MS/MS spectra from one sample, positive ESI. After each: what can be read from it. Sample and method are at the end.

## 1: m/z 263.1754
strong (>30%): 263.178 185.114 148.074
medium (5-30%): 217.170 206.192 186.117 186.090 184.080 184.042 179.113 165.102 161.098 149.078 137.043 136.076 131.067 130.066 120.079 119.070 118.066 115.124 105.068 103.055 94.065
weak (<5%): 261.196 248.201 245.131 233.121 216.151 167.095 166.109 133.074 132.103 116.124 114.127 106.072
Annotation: Losses from the precursor: CH2O2 to 217.170. Low-mass fragments fit 130.066 C9H8N+, 118.066 C8H8N+, 115.124 C6H15N2+, 103.055 C8H7+, 94.065 C6H8N+. Possible markers: 130.066 (indole methylene). Retention time: 2.8 min.

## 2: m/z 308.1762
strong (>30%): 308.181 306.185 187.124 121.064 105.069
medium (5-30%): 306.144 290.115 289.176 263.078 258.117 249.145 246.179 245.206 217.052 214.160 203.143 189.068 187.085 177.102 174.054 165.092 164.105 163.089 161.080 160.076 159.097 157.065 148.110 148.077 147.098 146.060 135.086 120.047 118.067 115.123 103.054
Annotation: C19H22N3O+; most likely C19H21N3O as [M+H]+. No structure assigned. Retention time: 2.8 min.

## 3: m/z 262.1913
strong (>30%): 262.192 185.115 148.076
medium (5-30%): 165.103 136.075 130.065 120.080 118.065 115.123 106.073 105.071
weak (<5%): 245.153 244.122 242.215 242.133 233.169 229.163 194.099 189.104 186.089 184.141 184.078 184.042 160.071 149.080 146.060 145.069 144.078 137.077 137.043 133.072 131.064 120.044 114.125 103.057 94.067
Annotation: Low-mass fragments fit 130.065 C9H8N+, 118.065 C8H8N+, 115.123 C6H15N2+. Possible markers: 130.065 (indole methylene). Retention time: 2.9 min.

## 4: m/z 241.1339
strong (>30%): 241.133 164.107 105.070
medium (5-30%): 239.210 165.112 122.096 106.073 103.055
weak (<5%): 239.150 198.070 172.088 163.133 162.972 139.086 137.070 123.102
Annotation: C15H17N2O+; most likely C15H16N2O as [M+H]+. No structure assigned. Retention time: 2.9 min.
Peak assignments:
103.055 C8H7+
105.070 C8H9+
122.096 C8H12N+
164.107 C10H14NO+ (loss of C5H3N)
241.133 C15H17N2O+ precursor

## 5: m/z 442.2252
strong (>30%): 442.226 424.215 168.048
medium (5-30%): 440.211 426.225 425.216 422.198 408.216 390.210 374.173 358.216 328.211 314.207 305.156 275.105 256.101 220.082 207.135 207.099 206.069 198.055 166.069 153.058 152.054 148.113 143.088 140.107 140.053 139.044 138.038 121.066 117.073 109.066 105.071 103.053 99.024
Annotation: Losses from the precursor: H2O to 424.215. Low-mass fragments fit 148.113 C10H14N+, 121.066 C8H9O+. Retention time: 2.9 min.

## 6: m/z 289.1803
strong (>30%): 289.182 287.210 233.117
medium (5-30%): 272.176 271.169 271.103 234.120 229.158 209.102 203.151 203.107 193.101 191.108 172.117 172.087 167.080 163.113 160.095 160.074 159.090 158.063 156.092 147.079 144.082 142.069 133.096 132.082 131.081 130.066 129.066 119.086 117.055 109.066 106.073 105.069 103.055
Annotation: The ion is C18H25O3+. Retention time: 2.9 min.

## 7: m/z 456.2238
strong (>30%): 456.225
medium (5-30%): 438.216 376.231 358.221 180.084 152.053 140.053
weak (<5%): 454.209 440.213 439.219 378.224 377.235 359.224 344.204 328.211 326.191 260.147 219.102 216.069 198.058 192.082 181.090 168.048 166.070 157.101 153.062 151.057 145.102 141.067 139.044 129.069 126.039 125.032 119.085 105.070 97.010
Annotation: Low-mass fragments fit 157.101 C12H13+, 129.069 C10H9+, 119.085 C9H11+, 105.070 C8H9+. Retention time: 2.9 min.

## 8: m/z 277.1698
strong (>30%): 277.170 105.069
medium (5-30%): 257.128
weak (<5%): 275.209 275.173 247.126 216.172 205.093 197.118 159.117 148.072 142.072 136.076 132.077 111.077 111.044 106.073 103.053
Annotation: Tentative composition C19H21N2+. Retention time: 3.0 min.
Peak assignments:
105.069 C8H9+
159.117 C12H15+
277.170 C19H21N2+ precursor

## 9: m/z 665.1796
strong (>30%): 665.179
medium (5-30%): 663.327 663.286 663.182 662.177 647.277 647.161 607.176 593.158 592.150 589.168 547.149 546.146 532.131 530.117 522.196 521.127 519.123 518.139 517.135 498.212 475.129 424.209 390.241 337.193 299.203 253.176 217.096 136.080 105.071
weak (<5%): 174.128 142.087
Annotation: Losses from the precursor: C6H10O4 to 519.123. Low-mass fragments fit 174.128 C12H16N+, 142.087 C7H12NO2+. Retention time: 3.0 min.

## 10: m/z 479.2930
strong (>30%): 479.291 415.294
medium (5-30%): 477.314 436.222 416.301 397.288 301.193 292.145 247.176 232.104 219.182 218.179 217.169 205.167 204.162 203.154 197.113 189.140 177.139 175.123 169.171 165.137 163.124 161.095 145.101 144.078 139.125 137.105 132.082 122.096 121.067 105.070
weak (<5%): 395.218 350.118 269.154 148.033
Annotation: Low-mass fragments fit 169.171 C10H21N2+, 145.101 C11H13+, 132.082 C9H10N+, 122.096 C8H12N+, 105.070 C8H9+. Retention time: 3.0 min.

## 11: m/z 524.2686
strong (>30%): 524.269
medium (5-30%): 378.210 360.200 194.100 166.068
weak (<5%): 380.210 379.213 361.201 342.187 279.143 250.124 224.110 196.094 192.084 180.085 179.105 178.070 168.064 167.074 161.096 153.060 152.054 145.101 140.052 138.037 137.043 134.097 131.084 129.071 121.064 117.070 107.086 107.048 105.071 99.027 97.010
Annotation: C27H42NO7S+; most likely C27H41NO7S as [M+H]+. No structure assigned. Retention time: 3.0 min.
Peak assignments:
97.010 C5H5S+
99.027 C5H7S+
107.048 C7H7O+
107.086 C8H11+
117.070 C9H9+
121.064 C8H9O+
131.084 C10H11+
134.097 C9H12N+
137.043 C8H9S+
138.037 C7H8NS+
140.052 C7H10NS+
145.101 C11H13+
152.054 C8H10NS+
153.060 C8H11NS+•
161.096 C11H13O+
166.068 C9H12NS+
178.070 C6H12NO5+
179.105 C11H15O2+
180.085 C10H14NS+
192.084 C11H14NS+
194.100 C11H16NS+
224.110 C12H18NOS+
250.124 C17H16NO+
279.143 C12H23O7+
378.210 C21H32NO3S+
380.210 C17H34NO6S+
524.269 C27H42NO7S+ precursor

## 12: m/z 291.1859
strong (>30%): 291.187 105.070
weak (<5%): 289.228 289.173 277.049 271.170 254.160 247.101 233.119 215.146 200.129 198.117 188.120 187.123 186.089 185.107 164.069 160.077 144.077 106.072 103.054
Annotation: Formula candidates: C20H23N2+ (score 0.72, explains 38%). If right, neutral C20H22N2, [M+H]+. Assuming C20H23N2+: assigned ions: 187.123 C12H15N2+, 185.107 C12H13N2+, 105.070 C8H9+, 103.054 C8H7+. Retention time: 3.0 min.

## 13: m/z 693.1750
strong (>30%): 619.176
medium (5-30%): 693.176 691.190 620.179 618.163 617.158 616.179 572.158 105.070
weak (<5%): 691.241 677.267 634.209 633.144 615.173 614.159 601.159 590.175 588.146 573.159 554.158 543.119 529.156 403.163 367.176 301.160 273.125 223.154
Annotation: Losses from the precursor: C2H2O3 to 619.176. Low-mass fragments fit 105.070 C8H9+. Retention time: 3.0 min.

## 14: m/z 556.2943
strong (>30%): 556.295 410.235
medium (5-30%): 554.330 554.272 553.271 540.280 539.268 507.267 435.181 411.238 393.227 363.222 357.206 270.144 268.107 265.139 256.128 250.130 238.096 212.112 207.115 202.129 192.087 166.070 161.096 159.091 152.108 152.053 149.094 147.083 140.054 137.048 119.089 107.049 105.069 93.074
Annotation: Losses from the precursor: NH3 to 539.268, C6H10O4 to 410.235. Low-mass fragments fit 152.108 C9H14NO+. Retention time: 3.0 min.

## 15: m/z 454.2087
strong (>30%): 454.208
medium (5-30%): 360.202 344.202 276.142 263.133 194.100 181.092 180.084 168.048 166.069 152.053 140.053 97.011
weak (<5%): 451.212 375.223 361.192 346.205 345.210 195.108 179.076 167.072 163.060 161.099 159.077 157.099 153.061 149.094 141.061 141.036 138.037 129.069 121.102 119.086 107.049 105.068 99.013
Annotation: Low-mass fragments fit 129.069 C10H9+, 121.102 C9H13+, 119.086 C9H11+. Retention time: 3.1 min.

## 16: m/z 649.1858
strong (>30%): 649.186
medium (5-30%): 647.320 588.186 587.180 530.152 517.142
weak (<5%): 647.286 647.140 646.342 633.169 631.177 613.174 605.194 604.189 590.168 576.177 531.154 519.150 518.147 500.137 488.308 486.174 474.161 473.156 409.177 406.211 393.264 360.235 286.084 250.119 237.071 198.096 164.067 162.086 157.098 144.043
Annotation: Losses from the precursor: H2O to 631.177, CO2 to 605.194, C5H8O4 to 517.142. Retention time: 3.1 min.

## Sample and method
Source: Cyanobacteria
Instrument: maXis
Study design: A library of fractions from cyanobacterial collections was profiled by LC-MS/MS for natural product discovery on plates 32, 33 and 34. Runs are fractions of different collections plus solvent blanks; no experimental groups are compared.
Title: Cyanobacteria Plate 32 33 34
